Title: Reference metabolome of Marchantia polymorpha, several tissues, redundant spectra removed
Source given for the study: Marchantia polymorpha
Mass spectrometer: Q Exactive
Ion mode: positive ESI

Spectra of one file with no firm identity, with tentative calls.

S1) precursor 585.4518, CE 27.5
55.0551:334[C4H7+] 57.0704:109[C4H9+] 67.0550:816[C5H7+] 69.0705:368[C5H9+] 77.0401:156 79.0548:283[C6H7+] 81.0705:999[C6H9+] 83.0321:135 89.0602:485 91.0546:571[C7H7+] 93.0704:500[C7H9+] 95.0861:669[C7H11+] 105.0703:536[C8H9+] 107.0859:203[C8H11+] 109.1015:217[C8H13+] 119.0857:477[C9H11+] 121.1014:230[C9H13+] 129.0698:152[C10H9+] 131.0856:157[C10H11+] 133.0860:214 133.1015:316[C10H13+] 145.1014:232[C11H13+] 147.1171:226[C11H15+] 159.1167:169[C12H15+] 169.1010:139[C13H13+] 259.2061:198[C18H27O+] 309.2417:354 585.4500:346[C37H61O5+ (precursor)]
Annotation: Ion formula probably C37H61O5+.

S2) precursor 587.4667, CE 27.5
55.0552:287[C4H7+] 57.0343:90[C3H5O+] 57.0707:113[C4H9+] 67.0550:888[C5H7+] 79.0551:327[C6H7+] 81.0706:999[C6H9+] 83.0863:289[C6H11+] 85.0655:81[C5H9O+] 91.0550:303[C7H7+] 93.0703:471[C7H9+] 95.0860:692[C7H11+] 105.0706:353[C8H9+] 107.0863:308[C8H11+] 109.1019:362[C8H13+] 111.0809:85[C7H11O+] 117.0703:98[C9H9+] 119.0863:249[C9H11+] 121.1020:351[C9H13+] 123.1180:89[C9H15+] 131.0861:117[C10H11+] 133.1018:190[C10H13+] 135.1174:130[C10H15+] 145.1016:276[C11H13+] 149.1338:129[C11H17+] 161.1321:137[C12H17+] 173.1342:117 188.8019:107 207.7807:93 215.1787:116 262.2108:96 314.0070:100 427.3297:130 502.0091:109 587.4683:573[C37H63O5+ (precursor)]
Annotation: Ion formula probably C37H63O5+.

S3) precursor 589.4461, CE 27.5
52.9043:62 57.0706:176[C4H9+] 67.0547:123[C5H7+] 81.0705:407[C6H9+] 95.0859:156[C7H11+] 109.0648:140[C7H9O+] 111.0444:144[C6H7O2+] 115.1551:91 119.0861:97[C9H11+] 137.0597:999[C8H9O2+] 205.9194:97 277.1805:460[C17H25O3+] 295.1897:210 495.3612:102 589.4398:305
Annotation: Ion formula probably C36H61O6+.

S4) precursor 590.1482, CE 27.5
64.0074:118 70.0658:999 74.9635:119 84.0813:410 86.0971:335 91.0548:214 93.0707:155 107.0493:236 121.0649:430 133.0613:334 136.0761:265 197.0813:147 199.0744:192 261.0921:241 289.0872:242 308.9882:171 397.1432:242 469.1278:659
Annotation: Fragments with one fitting formula: 136.0761 C8H10NO+, 121.0649 C8H9O+, 107.0493 C7H7O+, 91.0548 C7H7+, 86.0971 C5H12N+, 84.0813 C5H10N+, 70.0658 C4H8N+.

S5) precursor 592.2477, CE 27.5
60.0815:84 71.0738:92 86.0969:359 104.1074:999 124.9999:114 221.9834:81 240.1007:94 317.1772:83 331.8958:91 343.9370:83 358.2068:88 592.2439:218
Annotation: Fragments with one fitting formula: 104.1074 C5H14NO+, 86.0969 C5H12N+.

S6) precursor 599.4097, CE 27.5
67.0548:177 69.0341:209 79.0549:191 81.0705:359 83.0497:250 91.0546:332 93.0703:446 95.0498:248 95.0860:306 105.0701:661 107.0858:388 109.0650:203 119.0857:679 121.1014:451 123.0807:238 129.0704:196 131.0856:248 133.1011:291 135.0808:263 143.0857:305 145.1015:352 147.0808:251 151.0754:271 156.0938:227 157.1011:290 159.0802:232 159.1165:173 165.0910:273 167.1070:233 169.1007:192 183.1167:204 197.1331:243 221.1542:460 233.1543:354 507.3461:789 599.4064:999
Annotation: Fragments with one fitting formula: 145.1015 C11H13+, 143.0857 C11H11+, 135.0808 C9H11O+, 133.1011 C10H13+, 131.0856 C10H11+, 129.0704 C10H9+, 123.0807 C8H11O+, 121.1014 C9H13+, 119.0857 C9H11+, 109.0650 C7H9O+, 107.0858 C8H11+, 105.0701 C8H9+, 95.0860 C7H11+, 95.0498 C6H7O+, 93.0703 C7H9+, 91.0546 C7H7+, 83.0497 C5H7O+, 81.0705 C6H9+, 79.0549 C6H7+, 69.0341 C4H5O+, 67.0548 C5H7+.

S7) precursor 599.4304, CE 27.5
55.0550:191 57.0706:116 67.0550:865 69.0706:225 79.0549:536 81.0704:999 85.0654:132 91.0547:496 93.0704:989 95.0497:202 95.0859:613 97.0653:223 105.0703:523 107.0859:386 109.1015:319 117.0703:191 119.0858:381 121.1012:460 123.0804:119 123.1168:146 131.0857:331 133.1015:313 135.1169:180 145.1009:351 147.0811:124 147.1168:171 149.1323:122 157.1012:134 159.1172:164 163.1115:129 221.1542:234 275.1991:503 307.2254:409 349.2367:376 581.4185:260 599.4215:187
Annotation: Fragments with one fitting formula: 159.1172 C12H15+, 157.1012 C12H13+, 147.1168 C11H15+, 135.1169 C10H15+, 133.1015 C10H13+, 131.0857 C10H11+, 123.1168 C9H15+, 123.0804 C8H11O+, 121.1012 C9H13+, 119.0858 C9H11+, 117.0703 C9H9+, 109.1015 C8H13+, 107.0859 C8H11+, 105.0703 C8H9+, 97.0653 C6H9O+, 95.0859 C7H11+, 95.0497 C6H7O+, 93.0704 C7H9+, 91.0547 C7H7+, 85.0654 C5H9O+, 81.0704 C6H9+, 79.0549 C6H7+, 69.0706 C5H9+.

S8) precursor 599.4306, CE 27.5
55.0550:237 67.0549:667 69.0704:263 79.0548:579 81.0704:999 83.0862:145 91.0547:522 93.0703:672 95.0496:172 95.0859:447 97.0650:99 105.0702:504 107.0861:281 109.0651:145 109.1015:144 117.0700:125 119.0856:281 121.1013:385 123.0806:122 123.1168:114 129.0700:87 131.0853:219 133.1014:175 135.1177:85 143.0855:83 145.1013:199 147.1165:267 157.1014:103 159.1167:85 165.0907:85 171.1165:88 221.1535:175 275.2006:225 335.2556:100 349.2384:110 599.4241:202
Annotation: Candidate ion formulas, none certain: C37H59O6+ (score 0.86, explains 87%). If C37H59O6+: peaks explained: 349.2384 C21H33O4+, 275.2006 C18H27O2+, 221.1535 C14H21O2+, 171.1165 C13H15+, 165.0907 C10H13O2+, 159.1167 C12H15+, 157.1014 C12H13+, 147.1165 C11H15+, 145.1013 C11H13+, 143.0855 C11H11+, 135.1177 C10H15+, 133.1014 C10H13+, 131.0853 C10H11+, 129.0700 C10H9+, 123.1168 C9H15+, 123.0806 C8H11O+, 121.1013 C9H13+, 119.0856 C9H11+, 117.0700 C9H9+, 109.1015 C8H13+, 109.0651 C7H9O+, 107.0861 C8H11+, 105.0702 C8H9+, 97.0650 C6H9O+, 95.0859 C7H11+, 95.0496 C6H7O+, 93.0703 C7H9+, 91.0547 C7H7+, 83.0862 C6H11+, 81.0704 C6H9+, 79.0548 C6H7+, 69.0704 C5H9+, 67.0549 C5H7+, 55.0550 C4H7+.

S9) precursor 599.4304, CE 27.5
55.0551:161[C4H7+] 57.0344:195[C3H5O+] 67.0550:977[C5H7+] 69.0707:345[C5H9+] 79.0548:625[C6H7+] 81.0705:947[C6H9+] 83.0498:106[C5H7O+] 83.0862:89[C6H11+] 85.0659:92[C5H9O+] 91.0547:731[C7H7+] 93.0704:950[C7H9+] 95.0498:163[C6H7O+] 95.0860:643[C7H11+] 97.0656:325[C6H9O+] 105.0702:627[C8H9+] 107.0858:397[C8H11+] 109.1018:174[C8H13+] 117.0706:238[C9H9+] 119.0859:461[C9H11+] 121.1014:273[C9H13+] 123.0811:90[C8H11O+] 123.1179:102[C9H15+] 131.0863:261[C10H11+] 133.1013:291[C10H13+] 135.0804:89[C9H11O+] 135.1175:138[C10H15+] 137.0966:113[C9H13O+] 145.1013:305[C11H13+] 159.1176:168[C12H15+] 165.0913:101[C10H13O2+] 219.1745:804[C15H23O+] 221.1540:145[C14H21O2+] 275.1991:423 307.2268:999[C19H31O3+] 349.2377:136[C21H33O4+] 581.4209:241[C37H57O5+ (H2O lost)]
Annotation: Ion formula probably C37H59O6+.

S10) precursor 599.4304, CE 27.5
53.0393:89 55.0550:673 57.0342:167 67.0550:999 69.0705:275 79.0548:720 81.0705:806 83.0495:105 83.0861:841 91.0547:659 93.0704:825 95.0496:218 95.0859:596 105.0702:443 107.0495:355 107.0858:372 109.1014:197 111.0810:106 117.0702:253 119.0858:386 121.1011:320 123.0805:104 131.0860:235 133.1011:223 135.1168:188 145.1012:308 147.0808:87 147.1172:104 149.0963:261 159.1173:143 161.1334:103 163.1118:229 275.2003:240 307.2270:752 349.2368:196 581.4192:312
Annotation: Fragments with one fitting formula: 163.1118 C11H15O+, 161.1334 C12H17+, 159.1173 C12H15+, 149.0963 C10H13O+, 147.1172 C11H15+, 145.1012 C11H13+, 135.1168 C10H15+, 133.1011 C10H13+, 131.0860 C10H11+, 123.0805 C8H11O+, 121.1011 C9H13+, 119.0858 C9H11+, 117.0702 C9H9+, 111.0810 C7H11O+, 109.1014 C8H13+, 107.0858 C8H11+, 107.0495 C7H7O+, 105.0702 C8H9+, 95.0859 C7H11+, 95.0496 C6H7O+, 93.0704 C7H9+, 91.0547 C7H7+, 83.0861 C6H11+, 83.0495 C5H7O+, 81.0705 C6H9+, 79.0548 C6H7+, 69.0705 C5H9+, 57.0342 C3H5O+.

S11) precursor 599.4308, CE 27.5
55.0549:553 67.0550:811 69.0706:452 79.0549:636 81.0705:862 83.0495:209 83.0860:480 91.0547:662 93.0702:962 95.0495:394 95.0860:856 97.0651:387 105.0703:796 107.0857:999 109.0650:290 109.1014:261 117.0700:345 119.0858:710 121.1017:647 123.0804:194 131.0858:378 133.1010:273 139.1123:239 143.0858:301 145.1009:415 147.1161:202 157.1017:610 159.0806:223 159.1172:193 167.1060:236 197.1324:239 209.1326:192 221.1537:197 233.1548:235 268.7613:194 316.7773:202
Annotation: Fragments with one fitting formula: 159.1172 C12H15+, 157.1017 C12H13+, 143.0858 C11H11+, 139.1123 C9H15O+, 131.0858 C10H11+, 123.0804 C8H11O+, 121.1017 C9H13+, 119.0858 C9H11+, 117.0700 C9H9+, 109.1014 C8H13+, 109.0650 C7H9O+, 107.0857 C8H11+, 105.0703 C8H9+, 97.0651 C6H9O+, 95.0860 C7H11+, 95.0495 C6H7O+, 93.0702 C7H9+, 91.0547 C7H7+, 83.0860 C6H11+, 83.0495 C5H7O+, 81.0705 C6H9+, 79.0549 C6H7+, 69.0706 C5H9+.

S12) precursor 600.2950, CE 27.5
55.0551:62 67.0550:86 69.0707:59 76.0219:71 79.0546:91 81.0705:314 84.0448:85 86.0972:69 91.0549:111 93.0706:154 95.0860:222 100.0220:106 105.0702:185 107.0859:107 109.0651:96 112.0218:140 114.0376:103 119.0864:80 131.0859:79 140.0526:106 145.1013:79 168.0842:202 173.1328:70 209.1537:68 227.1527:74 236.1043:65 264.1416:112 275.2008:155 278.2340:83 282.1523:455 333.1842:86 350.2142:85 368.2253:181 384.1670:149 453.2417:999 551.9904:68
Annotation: Candidate ion formulas, none certain: C28H46N3O9S+ (score 0.36, explains 96%). Fragments with one fitting formula: 173.1328 C13H17+, 145.1013 C11H13+, 131.0859 C10H11+, 109.0651 C7H9O+, 107.0859 C8H11+, 105.0702 C8H9+, 95.0860 C7H11+, 93.0706 C7H9+, 91.0549 C7H7+, 84.0448 C4H6NO+, 81.0705 C6H9+, 79.0546 C6H7+.

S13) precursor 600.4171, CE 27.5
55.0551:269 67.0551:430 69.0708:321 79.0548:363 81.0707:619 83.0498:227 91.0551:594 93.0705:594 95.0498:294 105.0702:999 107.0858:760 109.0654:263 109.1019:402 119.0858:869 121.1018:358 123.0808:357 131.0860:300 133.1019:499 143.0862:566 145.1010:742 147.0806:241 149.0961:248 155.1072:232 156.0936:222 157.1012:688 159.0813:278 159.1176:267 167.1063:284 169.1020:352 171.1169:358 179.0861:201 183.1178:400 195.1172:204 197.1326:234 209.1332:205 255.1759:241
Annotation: Fragments with one fitting formula: 171.1169 C13H15+, 169.1020 C13H13+, 159.1176 C12H15+, 157.1012 C12H13+, 155.1072 C9H15O2+, 149.0961 C10H13O+, 143.0862 C11H11+, 133.1019 C10H13+, 131.0860 C10H11+, 123.0808 C8H11O+, 121.1018 C9H13+, 119.0858 C9H11+, 109.1019 C8H13+, 109.0654 C7H9O+, 107.0858 C8H11+, 105.0702 C8H9+, 95.0498 C6H7O+, 93.0705 C7H9+, 83.0498 C5H7O+, 79.0548 C6H7+.

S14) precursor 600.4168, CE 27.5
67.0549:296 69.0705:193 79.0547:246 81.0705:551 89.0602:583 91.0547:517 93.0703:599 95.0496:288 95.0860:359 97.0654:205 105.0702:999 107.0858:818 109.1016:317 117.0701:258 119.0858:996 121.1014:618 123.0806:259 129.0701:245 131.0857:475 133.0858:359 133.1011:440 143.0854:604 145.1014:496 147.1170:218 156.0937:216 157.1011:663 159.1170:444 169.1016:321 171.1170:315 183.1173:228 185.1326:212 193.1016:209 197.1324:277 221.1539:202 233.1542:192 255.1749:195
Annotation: Fragments with one fitting formula: 171.1170 C13H15+, 169.1016 C13H13+, 159.1170 C12H15+, 157.1011 C12H13+, 147.1170 C11H15+, 145.1014 C11H13+, 143.0854 C11H11+, 133.1011 C10H13+, 133.0858 C6H13O3+, 131.0857 C10H11+, 129.0701 C10H9+, 123.0806 C8H11O+, 121.1014 C9H13+, 119.0858 C9H11+, 117.0701 C9H9+, 109.1016 C8H13+, 107.0858 C8H11+, 105.0702 C8H9+, 97.0654 C6H9O+, 95.0860 C7H11+, 95.0496 C6H7O+, 93.0703 C7H9+, 91.0547 C7H7+, 89.0602 C4H9O2+, 81.0705 C6H9+, 79.0547 C6H7+, 69.0705 C5H9+, 67.0549 C5H7+.

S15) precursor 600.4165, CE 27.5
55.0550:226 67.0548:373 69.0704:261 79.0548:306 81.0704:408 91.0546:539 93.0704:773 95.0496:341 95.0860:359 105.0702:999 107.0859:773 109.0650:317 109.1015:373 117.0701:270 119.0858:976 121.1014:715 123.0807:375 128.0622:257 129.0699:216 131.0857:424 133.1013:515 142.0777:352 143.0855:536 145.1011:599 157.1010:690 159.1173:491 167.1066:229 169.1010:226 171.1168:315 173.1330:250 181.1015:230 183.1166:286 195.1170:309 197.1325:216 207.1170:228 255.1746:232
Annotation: Fragments with one fitting formula: 173.1330 C13H17+, 171.1168 C13H15+, 159.1173 C12H15+, 145.1011 C11H13+, 143.0855 C11H11+, 133.1013 C10H13+, 131.0857 C10H11+, 129.0699 C10H9+, 123.0807 C8H11O+, 121.1014 C9H13+, 119.0858 C9H11+, 117.0701 C9H9+, 109.1015 C8H13+, 109.0650 C7H9O+, 107.0859 C8H11+, 105.0702 C8H9+, 95.0860 C7H11+, 95.0496 C6H7O+, 93.0704 C7H9+, 91.0546 C7H7+, 81.0704 C6H9+, 79.0548 C6H7+, 69.0704 C5H9+, 67.0548 C5H7+.
